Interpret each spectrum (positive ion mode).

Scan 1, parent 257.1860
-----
83.0497		11 <C5H7O+>,
84.0449		20 <C4H6NO+>,
88.0763		15 <C4H10NO+>,
100.1125		100 <C6H14N+>,
110.0605		10 <C6H8NO+>,
111.0444		13 <C6H7O2+>,
128.0709		29 <C6H10NO2+>,
130.0866		12 <C6H12NO2+>,
154.0865		8 <C8H12NO2+>,
198.1127		27 <C10H16NO3+ loss of C3H9N>
-----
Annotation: Tentative composition C13H25N2O3+. Estimated probability 0.56. RT = 2.3 min

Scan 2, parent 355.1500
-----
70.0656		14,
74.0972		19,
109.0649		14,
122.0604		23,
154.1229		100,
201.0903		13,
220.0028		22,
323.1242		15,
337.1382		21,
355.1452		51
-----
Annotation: Precursor loses CH4O to 323.1242. Candidate ion formulas, none certain: C16H23N2O7+ (62% of fragment height). The first would be C16H22N2O7 as [M+H]+. Under C16H23N2O7+: fragments: 323.1242 C15H19N2O6+, 154.1229 C9H16NO+, 122.0604 C7H8NO+, 109.0649 C7H9O+, 74.0972 C4H12N+, 70.0656 C4H8N+. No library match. RT = 2.5 min

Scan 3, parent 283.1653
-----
89.0602		27,
108.0811		9 <C7H10N+>,
149.0964		9 <C10H13O+>,
163.0754		9 <C10H11O2+>,
166.1229		10 <C10H16NO+>,
210.1124		26 <C11H16NO3+ loss of C3H7NO>,
223.1082		8 <C11H15N2O3+ loss of C3H8O>,
265.1158		12,
268.9779		21,
283.1660		100 <precursor>
-----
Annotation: Tentative composition C14H23N2O4+. Estimated probability 0.66. RT = 2.5 min

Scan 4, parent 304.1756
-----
59.0498		6 <C3H7O+>,
69.0705		9 <C5H9+>,
98.0605		33 <C5H8NO+>,
100.0758		6 <C5H10NO+>,
101.0601		65 <C5H9O2+>,
118.0864		9 <C5H12NO2+>,
130.0864		100 <C6H12NO2+>,
186.1488		17 <C10H20NO2+>,
219.8767		5,
244.1340		5
-----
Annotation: C14H26NO6+; most likely C14H25NO6 as [M+H]+. No structure assigned. Class: Carboxylic acids and derivatives. Estimated probability 0.86. RT = 2.6 min.
Chance of each structure for C14H25NO6 [M+H]+: CCCCCCNC(CCOC(=O)CCC(=O)O)C(=O)O, p=0.10; something else, p=0.90

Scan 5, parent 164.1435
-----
81.9457		4,
108.0809		3,
117.9668		5,
120.0811		19 <C8H10N+ loss of C3H8>,
135.1044		100 <C9H13N+•>,
136.0754		7,
136.1123		23 <C9H14N+ loss of C2H4>,
139.9818		6,
140.9822		14,
164.1435		97 <precursor>
-----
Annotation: Tentative composition C11H18N+. This spectrum alone may not be enough to confirm it. Estimated probability 0.84. RT = 2.6 min.
Chance of each structure for C11H17N [M+H]+: N,N-diethyl-3-methylaniline, CCN(CC)c1cccc(C)c1, p=0.35; N,N-diethyl-4-methylaniline, CCN(CC)c1ccc(C)cc1, p=0.03; something else, p=0.62

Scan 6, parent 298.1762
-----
74.0968		20 <C4H12N+>,
184.1085		29 <C8H14N3O2+>,
210.1854		14 <C13H24NO+ loss of CN2O3>,
218.1170		16 <C13H16NO2+ loss of CH8N2O2>,
224.1640		13 <C13H22NO2+ loss of CH2N2O2>,
248.1413		15,
266.1484		18,
280.1650		36,
284.0764		44,
298.1755		100 <precursor>
-----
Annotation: Tentative composition C14H24N3O4+. Estimated probability 0.56. RT = 2.6 min

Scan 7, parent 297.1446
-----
89.0602		79 <C4H9O2+>,
147.0802		42 <C10H11O+>,
163.0871		36 <C9H11N2O+>,
173.0959		37 <C12H13O+>,
175.0874		100 <C10H11N2O+>,
180.1013		41 <C10H14NO2+>,
191.0699		39 <C11H11O3+>,
265.1204		41,
279.1332		62,
297.1441		95 <precursor>
-----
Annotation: Tentative composition C14H21N2O5+. Estimated probability 0.57. RT = 2.7 min

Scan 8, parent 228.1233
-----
59.0498		100 <C3H7O+>,
110.0607		45 <C6H8NO+>,
124.0759		39 <C7H10NO+>,
136.0754		43 <C8H10NO+ loss of C3H8O3>,
138.0913		45 <C8H12NO+ loss of C3H6O3>,
142.0862		81 <C7H12NO2+ loss of C4H6O2>,
150.0911		41 <C9H12NO+ loss of C2H6O3>,
168.1021		89 <C9H14NO2+ loss of C2H4O2>,
196.0964		35 <C10H14NO3+ loss of CH4O>,
218.1086		35
-----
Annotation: C11H18NO4+; most likely C11H17NO4 as [M+H]+. No structure assigned. Estimated probability 0.85. RT = 2.7 min

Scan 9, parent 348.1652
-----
60.0451		28 <C2H6NO+>,
74.0971		35 <C4H12N+>,
85.0290		36 <C4H5O2+>,
86.0606		35 <C4H8NO+>,
88.0763		38 <C4H10NO+>,
98.0605		35 <C5H8NO+>,
130.0864		42 <C6H12NO2+>,
207.0654		44,
284.1115		29,
316.1386		100
-----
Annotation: Tentative composition C15H26NO8+. Estimated probability 0.75. RT = 2.8 min

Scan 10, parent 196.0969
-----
108.0811		11 <C7H10N+ loss of C3H4O3>,
136.0385		18,
136.0752		33 <C8H10NO+ loss of C2H4O2>,
148.0618		29,
164.0703		19 <C9H10NO2+ loss of CH4O>,
166.0726		13,
168.1020		11 <C9H14NO2+ loss of CO>,
172.9923		15,
178.0865		14 <C10H12NO2+ loss of H2O>,
196.0963		100 <precursor>
-----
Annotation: C10H14NO3+; most likely C10H13NO3 as [M+H]+. No structure assigned. Estimated probability 0.77. RT = 2.9 min

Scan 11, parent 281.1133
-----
124.0760		14 <C7H10NO+>,
147.0803		10 <C10H11O+>,
175.0749		14 <C11H11O2+>,
203.0674		10 <C7H11N2O5+ loss of C6H6>,
207.0770		100 <C10H11N2O3+ loss of C3H6O2>,
221.0951		27,
236.1283		10,
249.0901		14,
249.1233		11,
281.1116		42 <precursor>
-----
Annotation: Tentative composition C13H17N2O5+. This spectrum alone may not be enough to confirm it. Estimated probability 0.68. RT = 3.0 min.
Chance of each structure for C13H16N2O5 [M+H]+: H-phe-asp-oh, NC(Cc1ccccc1)C(=O)NC(CC(=O)O)C(=O)O, p=0.46; something else, p=0.54

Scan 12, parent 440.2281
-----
57.0707		9 <C4H9+>,
74.0971		100 <C4H12N+>,
102.0559		6 <C4H8NO2+>,
162.0914		8 <C10H12NO+>,
220.1332		6 <C13H18NO2+>,
236.1281		10 <C13H18NO3+>,
254.1367		6,
344.1140		5,
422.2174		8 <C22H32NO7+ loss of H2O>,
440.2344		42
-----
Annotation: Tentative composition C22H34NO8+. Estimated probability 0.81. RT = 3.0 min

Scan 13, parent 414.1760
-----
74.0970		100,
201.0922		6 <C13H13O2+>,
217.9992		21,
301.1012		6,
303.3156		6,
304.1200		6,
323.2518		7,
333.1349		7,
341.2621		14,
414.1812		19 <precursor>
-----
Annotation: Composition C19H28NO9+; not identified further. This scan alone may not settle the call. Estimated probability 0.91. RT = 3.0 min

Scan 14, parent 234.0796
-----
71.0498		14 <C4H7O+>,
84.0450		34 <C4H6NO+>,
86.9903		12 <C3H3OS+>,
114.0376		13 <C5H8NS+>,
131.0165		26 <C5H7O2S+>,
142.0322		100 <C6H8NOS+ loss of C3H8O3>,
174.0576		11,
202.0521		12,
217.0525		24 <C9H13O4S+ loss of NH3>,
234.0793		33 <precursor>
-----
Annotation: C9H16NO4S+; most likely C9H15NO4S as [M+H]+. No structure assigned. Class: Carboxylic acids and derivatives. Estimated probability 0.84. RT = 3.1 min

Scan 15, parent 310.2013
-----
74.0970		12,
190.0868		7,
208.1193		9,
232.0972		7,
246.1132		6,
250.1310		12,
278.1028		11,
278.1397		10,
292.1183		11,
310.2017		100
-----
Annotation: Tentative composition C17H28NO4+. RT = 3.3 min

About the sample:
Source given for the study: environmental samples
MS platform: Q Exactive HF
Preparation in this study: Seawater extracted on PPL solid phase cartridges; algal tissue extracts; LC-MS/MS on Q Exactive HF.
Sample: setting: kelp forest site 1; water position: Mid_water; material: seawater dissolved organic matter; extract: PPL solid phase extraction
Title: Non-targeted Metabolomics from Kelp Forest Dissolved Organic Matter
